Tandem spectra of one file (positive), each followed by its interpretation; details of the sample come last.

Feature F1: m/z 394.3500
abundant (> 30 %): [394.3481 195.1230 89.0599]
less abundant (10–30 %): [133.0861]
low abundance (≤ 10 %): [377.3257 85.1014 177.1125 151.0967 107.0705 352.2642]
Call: Low-mass fragments fit 133.0861 C6H13O3+, 107.0705 C4H11O3+, 89.0599 C4H9O2+, 85.1014 C6H13+. Elutes at 11.1 min.

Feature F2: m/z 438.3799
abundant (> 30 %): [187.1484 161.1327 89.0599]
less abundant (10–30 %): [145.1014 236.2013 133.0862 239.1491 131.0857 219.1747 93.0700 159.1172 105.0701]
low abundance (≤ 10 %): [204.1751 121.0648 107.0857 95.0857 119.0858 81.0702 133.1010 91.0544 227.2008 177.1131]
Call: Composition C23H52NO6+; not identified further. This scan alone may not settle the call. Confidence 0.94. Elutes at 11.1 min.
Peak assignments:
- 81.0702: C6H9+
- 91.0544: C7H7+
- 93.0700: C7H9+
- 95.0857: C7H11+
- 105.0701: C8H9+
- 107.0857: C8H11+
- 119.0858: C9H11+
- 121.0648: C8H9O+
- 131.0857: C10H11+
- 133.1010: C10H13+
- 145.1014: C11H13+
- 159.1172: C12H15+
- 161.1327: C12H17+
- 187.1484: C14H19+
- 204.1751: C14H22N+
- 219.1747: C15H23O+
- 227.2008: C14H27O2+
- 236.2013: C15H26NO+
- 239.1491: C10H23O6+ (C13H29N lost)

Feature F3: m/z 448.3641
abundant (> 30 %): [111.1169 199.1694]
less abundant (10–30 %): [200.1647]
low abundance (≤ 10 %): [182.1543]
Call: Candidate ion formulas, none certain: C24H50NO6+, score 0.84. If right, neutral C24H46O6, [M+NH4]+. If C24H50NO6+: assigned ions: 200.1647 C11H22NO2+, 199.1694 C12H23O2+, 182.1543 C11H20NO+, 111.1169 C8H15+. Elutes at 11.1 min.

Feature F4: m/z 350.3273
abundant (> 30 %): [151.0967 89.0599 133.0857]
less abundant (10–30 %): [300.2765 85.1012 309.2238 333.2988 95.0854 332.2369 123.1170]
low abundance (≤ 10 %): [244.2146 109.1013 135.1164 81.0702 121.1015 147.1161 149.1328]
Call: Tentatively 2-[2-(2-tridecoxyethoxy)ethoxy]ethanol, CCCCCCCCCCCCCOCCOCCOCCO or a related isomer (C19H40O4, [M+NH4]+). Class: Organooxygen compounds. Confidence 0.56. Elutes at 11.1 min.
Peak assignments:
- 81.0702: C6H9+
- 85.1012: C6H13+
- 95.0854: C7H11+
- 109.1013: C8H13+
- 121.1015: C9H13+
- 123.1170: C9H15+
- 135.1164: C10H15+
- 147.1161: C11H15+
- 149.1328: C11H17+
- 151.0967: C6H15O4+ (C13H29N lost)
Structure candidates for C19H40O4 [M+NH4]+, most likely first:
- 2-[2-(2-tridecoxyethoxy)ethoxy]ethanol, CCCCCCCCCCCCCOCCOCCOCCO, p=0.56
- not listed, p=0.44

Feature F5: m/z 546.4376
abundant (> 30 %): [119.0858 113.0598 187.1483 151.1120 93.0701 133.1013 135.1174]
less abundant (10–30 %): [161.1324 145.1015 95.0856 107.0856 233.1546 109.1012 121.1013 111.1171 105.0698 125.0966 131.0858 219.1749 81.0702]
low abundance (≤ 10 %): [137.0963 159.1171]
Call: Ion formula probably C30H60NO7+. This ion alone may not settle the call. Confidence 0.67. Elutes at 11.2 min.
Peak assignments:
- 81.0702: C6H9+
- 93.0701: C7H9+
- 95.0856: C7H11+
- 105.0698: C8H9+
- 107.0856: C8H11+
- 109.1012: C8H13+
- 111.1171: C8H15+
- 113.0598: C6H9O2+
- 119.0858: C9H11+
- 121.1013: C9H13+
- 125.0966: C8H13O+
- 131.0858: C10H11+
- 133.1013: C10H13+
- 135.1174: C10H15+
- 137.0963: C9H13O+
- 145.1015: C11H13+
- 151.1120: C10H15O+
- 159.1171: C12H15+
- 161.1324: C12H17+
- 187.1483: C14H19+
- 219.1749: C15H23O+
- 233.1546: C15H21O2+

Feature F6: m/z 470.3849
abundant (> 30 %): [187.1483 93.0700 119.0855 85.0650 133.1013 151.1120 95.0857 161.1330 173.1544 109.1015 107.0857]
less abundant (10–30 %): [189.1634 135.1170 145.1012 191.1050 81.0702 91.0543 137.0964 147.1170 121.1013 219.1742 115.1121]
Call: Ion formula probably C27H52NO5+. This scan alone may not settle the call. Confidence 0.70. Elutes at 11.2 min.
Peak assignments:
- 81.0702: C6H9+
- 85.0650: C5H9O+
- 91.0543: C7H7+
- 93.0700: C7H9+
- 95.0857: C7H11+
- 107.0857: C8H11+
- 109.1015: C8H13+
- 115.1121: C7H15O+
- 119.0855: C9H11+
- 121.1013: C9H13+
- 133.1013: C10H13+
- 135.1170: C10H15+
- 137.0964: C9H13O+
- 145.1012: C11H13+
- 147.1170: C11H15+
- 151.1120: C10H15O+
- 161.1330: C12H17+
- 173.1544: C10H21O2+
- 187.1483: C14H19+
- 189.1634: C14H21+
- 219.1742: C15H23O+

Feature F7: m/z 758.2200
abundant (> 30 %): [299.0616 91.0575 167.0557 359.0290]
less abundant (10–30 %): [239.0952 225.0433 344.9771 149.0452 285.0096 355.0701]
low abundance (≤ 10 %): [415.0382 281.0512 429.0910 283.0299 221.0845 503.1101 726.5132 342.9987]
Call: Likely siloxane background ion. Confidence 0.95. Elutes at 11.3 min.

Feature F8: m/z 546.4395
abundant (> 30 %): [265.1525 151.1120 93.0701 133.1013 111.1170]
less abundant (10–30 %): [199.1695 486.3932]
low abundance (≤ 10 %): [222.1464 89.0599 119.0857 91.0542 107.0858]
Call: Ion formula probably C30H60NO7+. Confidence 0.64. Elutes at 11.4 min.
Peak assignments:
- 91.0542: C7H7+
- 93.0701: C7H9+
- 107.0858: C8H11+
- 111.1170: C8H15+
- 119.0857: C9H11+
- 133.1013: C10H13+
- 151.1120: C10H15O+
- 199.1695: C12H23O2+

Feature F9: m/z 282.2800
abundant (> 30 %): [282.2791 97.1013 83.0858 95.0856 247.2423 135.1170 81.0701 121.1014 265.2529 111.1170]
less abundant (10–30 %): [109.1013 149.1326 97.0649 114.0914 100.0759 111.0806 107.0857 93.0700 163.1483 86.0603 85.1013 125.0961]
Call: Tentatively the lipid FA 18:1 amide (C18H35NO, [M+H]+). Confidence 0.52. Elutes at 11.4 min.
Peak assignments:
- 81.0701: C6H9+
- 83.0858: C6H11+ (C12H25NO lost)
- 85.1013: C6H13+ (C12H23NO lost)
- 86.0603: C4H8NO+ (C14H28 lost)
- 93.0700: C7H9+ (C11H27NO lost)
- 95.0856: C7H11+ (C11H25NO lost)
- 97.0649: C6H9O+ (C12H27N lost)
- 97.1013: C7H13+ (C11H23NO lost)
- 100.0759: C5H10NO+ (C13H26 lost)
- 107.0857: C8H11+ (C10H25NO lost)
- 109.1013: C8H13+ (C10H23NO lost)
- 111.0806: C7H11O+ (C11H25N lost)
- 111.1170: C8H15+ (C10H21NO lost)
- 114.0914: C6H12NO+ (C12H24 lost)
- 121.1014: C9H13+ (C9H23NO lost)
- 125.0961: C8H13O+ (C10H23N lost)
- 135.1170: C10H15+ (C8H21NO lost)
- 149.1326: C11H17+ (C7H19NO lost)
- 247.2423: C18H31+ (H2O + NH3 lost)
- 265.2529: C18H33O+ (NH3 lost)
- 282.2791: precursor

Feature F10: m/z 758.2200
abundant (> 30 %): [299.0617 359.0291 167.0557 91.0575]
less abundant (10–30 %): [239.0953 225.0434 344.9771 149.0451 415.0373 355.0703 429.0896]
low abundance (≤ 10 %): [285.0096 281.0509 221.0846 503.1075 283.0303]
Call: Likely siloxane background ion. Confidence 0.95. Elutes at 11.5 min.

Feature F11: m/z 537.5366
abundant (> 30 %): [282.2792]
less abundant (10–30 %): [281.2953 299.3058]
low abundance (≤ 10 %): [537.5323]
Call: Tentatively N-[2-(hexadecanoylamino)ethyl]hexadecanamide, CCCCCCCCCCCCCCCC(=O)NCCNC(=O)CCCCCCCCCCCCCCC or a related isomer (C34H68N2O2, [M+H]+). Class: Fatty Acyls. Confidence 0.51. Elutes at 11.6 min.
Peak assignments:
- 281.2953: C18H37N2+
- 282.2792: C18H36NO+
- 299.3058: C18H39N2O+
- 537.5323: precursor
Structure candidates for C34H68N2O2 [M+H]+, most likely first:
- N-[2-(hexadecanoylamino)ethyl]hexadecanamide, CCCCCCCCCCCCCCCC(=O)NCCNC(=O)CCCCCCCCCCCCCCC, p=0.42
- 2-hexyl-N-[2-(2-hexyldecanoylamino)ethyl]decanamide, CCCCCCCCC(CCCCCC)C(=O)NCCNC(=O)C(CCCCCC)CCCCCCCC, p=0.04
- not listed, p=0.54

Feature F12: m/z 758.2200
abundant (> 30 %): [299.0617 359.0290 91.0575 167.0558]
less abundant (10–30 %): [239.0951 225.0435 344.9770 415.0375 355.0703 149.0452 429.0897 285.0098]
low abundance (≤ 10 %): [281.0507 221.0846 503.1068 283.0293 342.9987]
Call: Likely siloxane background ion. Confidence 0.95. Elutes at 11.6 min.

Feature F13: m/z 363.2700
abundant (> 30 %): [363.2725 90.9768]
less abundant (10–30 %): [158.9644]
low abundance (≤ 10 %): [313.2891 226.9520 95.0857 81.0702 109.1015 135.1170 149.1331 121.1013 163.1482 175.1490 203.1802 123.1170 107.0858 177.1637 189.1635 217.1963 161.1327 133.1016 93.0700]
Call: Low-mass fragments fit 163.1482 C12H19+, 149.1331 C11H17+, 135.1170 C10H15+, 123.1170 C9H15+, 121.1013 C9H13+, 109.1015 C8H13+, 107.0858 C8H11+, 95.0857 C7H11+, 81.0702 C6H9+. Elutes at 11.6 min.

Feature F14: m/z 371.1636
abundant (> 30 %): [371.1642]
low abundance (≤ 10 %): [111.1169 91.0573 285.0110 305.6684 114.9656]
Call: Likely siloxane background ion. This scan alone may not settle the call. Confidence 0.93. Elutes at 11.7 min.

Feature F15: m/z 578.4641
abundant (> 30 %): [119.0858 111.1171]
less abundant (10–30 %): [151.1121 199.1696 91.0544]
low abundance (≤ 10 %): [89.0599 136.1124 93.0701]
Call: Candidate ion formulas, none certain: C31H64NO8+, score 0.85. If right, neutral C31H60O8, [M+NH4]+. If C31H64NO8+: assigned ions: 199.1696 C12H23O2+, 151.1121 C10H15O+, 119.0858 C9H11+, 111.1171 C8H15+, 93.0701 C7H9+, 91.0544 C7H7+. Elutes at 11.7 min.

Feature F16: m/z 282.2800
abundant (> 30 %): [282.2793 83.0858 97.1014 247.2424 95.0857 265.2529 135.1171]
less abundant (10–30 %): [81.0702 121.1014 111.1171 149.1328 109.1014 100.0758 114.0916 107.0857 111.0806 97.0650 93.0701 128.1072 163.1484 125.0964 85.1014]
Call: Tentatively the lipid FA 18:1 amide (C18H35NO, [M+H]+). Confidence 0.52. Elutes at 11.7 min.
Peak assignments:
- 81.0702: C6H9+
- 83.0858: C6H11+ (C12H25NO lost)
- 85.1014: C6H13+ (C12H23NO lost)
- 93.0701: C7H9+ (C11H27NO lost)
- 95.0857: C7H11+ (C11H25NO lost)
- 97.0650: C6H9O+ (C12H27N lost)
- 97.1014: C7H13+ (C11H23NO lost)
- 100.0758: C5H10NO+ (C13H26 lost)
- 107.0857: C8H11+ (C10H25NO lost)
- 109.1014: C8H13+ (C10H23NO lost)
- 111.0806: C7H11O+ (C11H25N lost)
- 111.1171: C8H15+ (C10H21NO lost)
- 114.0916: C6H12NO+ (C12H24 lost)
- 121.1014: C9H13+ (C9H23NO lost)
- 125.0964: C8H13O+ (C10H23N lost)
- 128.1072: C7H14NO+ (C11H22 lost)
- 135.1171: C10H15+ (C8H21NO lost)
- 149.1328: C11H17+ (C7H19NO lost)
- 247.2424: C18H31+ (H2O + NH3 lost)
- 265.2529: C18H33O+ (NH3 lost)
- 282.2793: precursor

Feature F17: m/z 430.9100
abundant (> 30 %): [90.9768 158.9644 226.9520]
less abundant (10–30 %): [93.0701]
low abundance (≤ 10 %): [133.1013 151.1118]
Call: Likely inorganic or metal-containing ion. Confidence 0.80. Elutes at 11.9 min.

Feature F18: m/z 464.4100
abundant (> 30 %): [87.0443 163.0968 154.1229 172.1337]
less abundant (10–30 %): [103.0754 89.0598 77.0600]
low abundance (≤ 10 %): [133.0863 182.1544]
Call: Likely formula C29H53NO3 ([M+H]+, ion C29H54NO3+). Confidence 0.86. Elutes at 11.9 min.
Peak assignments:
- 77.0600: C3H9O2+
- 87.0443: C4H7O2+
- 103.0754: C5H11O2+
- 154.1229: C9H16NO+
- 172.1337: C9H18NO2+
- 182.1544: C11H20NO+

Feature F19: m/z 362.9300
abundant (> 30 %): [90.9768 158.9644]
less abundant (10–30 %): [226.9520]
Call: Probably not a sample metabolite as such: salt cluster ion, C2H9O10SNa6+. Confidence 0.97. Elutes at 11.9 min.

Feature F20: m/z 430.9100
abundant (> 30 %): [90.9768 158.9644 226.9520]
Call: Likely inorganic or metal-containing ion. Confidence 0.80. Elutes at 12.0 min.

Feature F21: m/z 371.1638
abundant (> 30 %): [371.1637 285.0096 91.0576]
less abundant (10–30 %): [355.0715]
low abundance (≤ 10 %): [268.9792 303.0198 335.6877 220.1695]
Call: Likely siloxane background ion. Confidence 0.95. Elutes at 12.0 min.

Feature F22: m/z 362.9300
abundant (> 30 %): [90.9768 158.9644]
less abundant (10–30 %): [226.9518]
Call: Probably not a sample metabolite as such: salt cluster ion, C2H9O10SNa6+. Confidence 0.97. Elutes at 12.0 min.

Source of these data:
Source given for the study: environmental samples
Acquired on: Q Exactive
This injection: setting: coral reef, Moorea; extract: solid-phase extraction (PPL); material: reef seawater dissolved organic matter (PPL extract)
Dataset: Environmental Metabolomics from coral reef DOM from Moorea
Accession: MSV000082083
